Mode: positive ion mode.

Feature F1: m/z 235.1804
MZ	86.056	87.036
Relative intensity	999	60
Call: Ion formula probably C14H23N2O+. Much of the strong signal is not assigned to this ion. RT 36.0 min. Energy setting: 35.

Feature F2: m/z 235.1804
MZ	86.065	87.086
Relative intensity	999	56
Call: Ion formula probably C14H23N2O+. Much of the strong signal is not assigned to this ion. RT 36.1 min. Energy setting: 35.

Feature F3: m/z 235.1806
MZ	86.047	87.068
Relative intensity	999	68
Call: Ion formula probably C14H23N2O+. Estimated probability 0.66. RT 36.2 min. Energy setting: 35.

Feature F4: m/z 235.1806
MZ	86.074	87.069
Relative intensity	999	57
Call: Ion formula probably C14H23N2O+. Much of the strong signal is not assigned to this ion. RT 36.3 min. Energy setting: 35.

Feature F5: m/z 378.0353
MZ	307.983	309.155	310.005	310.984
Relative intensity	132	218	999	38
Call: Reads as inorganic or metal-containing ion. This scan alone may not settle the call. Estimated probability 0.78. RT 36.5 min. Energy setting: 35.

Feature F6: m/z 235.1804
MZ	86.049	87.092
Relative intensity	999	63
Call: Ion formula probably C14H23N2O+. Estimated probability 0.38. RT 36.6 min. Energy setting: 35.
Annotated peaks: 87.092: C4H11N2+

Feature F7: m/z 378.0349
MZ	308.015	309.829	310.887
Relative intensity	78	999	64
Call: Reads as inorganic or metal-containing ion. This scan alone may not settle the call. Estimated probability 0.78. RT 36.6 min. Energy setting: 35.

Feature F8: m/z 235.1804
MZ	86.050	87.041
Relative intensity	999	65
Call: Ion formula probably C14H23N2O+. Much of the strong signal is not assigned to this ion. RT 36.6 min. Energy setting: 35.

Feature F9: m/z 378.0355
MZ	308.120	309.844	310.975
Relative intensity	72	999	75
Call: Reads as inorganic or metal-containing ion. This scan alone may not settle the call. Estimated probability 0.78. RT 36.8 min. Energy setting: 35.

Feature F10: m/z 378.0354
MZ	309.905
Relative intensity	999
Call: Reads as inorganic or metal-containing ion. This scan alone may not settle the call. Estimated probability 0.78. RT 36.9 min. Energy setting: 35.

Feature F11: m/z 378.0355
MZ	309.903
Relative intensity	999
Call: Reads as inorganic or metal-containing ion. This scan alone may not settle the call. Estimated probability 0.78. RT 37.1 min. Energy setting: 35.

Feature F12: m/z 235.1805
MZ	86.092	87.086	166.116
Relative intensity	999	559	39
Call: Ion formula probably C14H23N2O+. Much of the strong signal is not assigned to this ion. RT 37.2 min. Energy setting: 35.

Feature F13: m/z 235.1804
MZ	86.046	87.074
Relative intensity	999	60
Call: Ion formula probably C14H23N2O+. Estimated probability 0.66. RT 37.3 min. Energy setting: 35.

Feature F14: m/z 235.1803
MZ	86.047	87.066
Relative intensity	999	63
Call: Ion formula probably C14H23N2O+. Estimated probability 0.66. RT 37.3 min. Energy setting: 35.

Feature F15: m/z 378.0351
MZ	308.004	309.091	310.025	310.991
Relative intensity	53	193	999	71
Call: Reads as inorganic or metal-containing ion. This scan alone may not settle the call. Estimated probability 0.78. RT 37.4 min. Energy setting: 35.

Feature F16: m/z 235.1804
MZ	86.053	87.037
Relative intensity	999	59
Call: Ion formula probably C14H23N2O+. Much of the strong signal is not assigned to this ion. RT 37.4 min. Energy setting: 35.

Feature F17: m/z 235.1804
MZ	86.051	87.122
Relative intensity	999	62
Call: Ion formula probably C14H23N2O+. Much of the strong signal is not assigned to this ion. RT 37.5 min. Energy setting: 35.

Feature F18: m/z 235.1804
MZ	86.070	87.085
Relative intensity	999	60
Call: Ion formula probably C14H23N2O+. Much of the strong signal is not assigned to this ion. RT 37.6 min. Energy setting: 35.

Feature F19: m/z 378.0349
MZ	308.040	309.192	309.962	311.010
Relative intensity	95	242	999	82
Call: Reads as inorganic or metal-containing ion. This scan alone may not settle the call. Estimated probability 0.78. RT 37.8 min. Energy setting: 35.

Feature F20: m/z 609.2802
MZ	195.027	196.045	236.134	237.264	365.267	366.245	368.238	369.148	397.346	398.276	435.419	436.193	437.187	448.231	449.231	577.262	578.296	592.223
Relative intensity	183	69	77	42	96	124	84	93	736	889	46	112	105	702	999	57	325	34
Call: [M+H]+ of C33H40N2O9; best candidate, uncertain: Reserpine, COC(=O)C1C2CC3c4[nH]c5cc(OC)ccc5c4CCN3CC2CC(OC(=O)c2cc(OC)c(OC)c(OC)c2)C1OC. This scan alone may not settle the call. Estimated probability 0.58. RT 37.8 min. Energy setting: 35.
Structure candidates for C33H40N2O9 [M+H]+, most likely first: Reserpine, COC(=O)C1C2CC3c4[nH]c5cc(OC)ccc5c4CCN3CC2CC(OC(=O)c2cc(OC)c(OC)c(OC)c2)C1OC 0.58 | other 0.42
Annotated peaks: 436.193: C22H30NO8+ | 368.238: C27H30N+ | 366.245: C24H32NO2+ | 196.045: C5H10NO7+ | 195.027: C9H7O5+

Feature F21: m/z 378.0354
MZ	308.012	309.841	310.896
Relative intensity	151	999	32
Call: Reads as inorganic or metal-containing ion. This scan alone may not settle the call. Estimated probability 0.78. RT 37.8 min. Energy setting: 35.

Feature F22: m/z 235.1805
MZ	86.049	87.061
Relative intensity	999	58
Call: Ion formula probably C14H23N2O+. Estimated probability 0.67. RT 37.8 min. Energy setting: 35.

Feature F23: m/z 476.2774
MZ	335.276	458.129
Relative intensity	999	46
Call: Ion formula probably C23H43NO7P+. This scan alone may not settle the call. RT 37.9 min. Energy setting: 35.

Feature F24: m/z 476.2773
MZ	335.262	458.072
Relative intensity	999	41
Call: Tentatively the lipid LPE 18:3 (C23H42NO7P, [M+H]+). This scan alone may not settle the call. Estimated probability 0.67. RT 37.9 min. Energy setting: 35.

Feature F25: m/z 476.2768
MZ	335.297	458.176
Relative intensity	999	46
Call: Ion formula probably C23H43NO7P+. This scan alone may not settle the call. Estimated probability 0.70. RT 37.9 min. Energy setting: 35.
Annotated peaks: 335.297: C22H39O2+

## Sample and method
Listed for the study as a whole: Jatropha curcas, blank sample
MS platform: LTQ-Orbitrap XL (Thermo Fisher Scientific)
This injection: tissue: fruit; isolate: KDRI2022_SE15_JC0004; organism: Jatropha curcas
Title: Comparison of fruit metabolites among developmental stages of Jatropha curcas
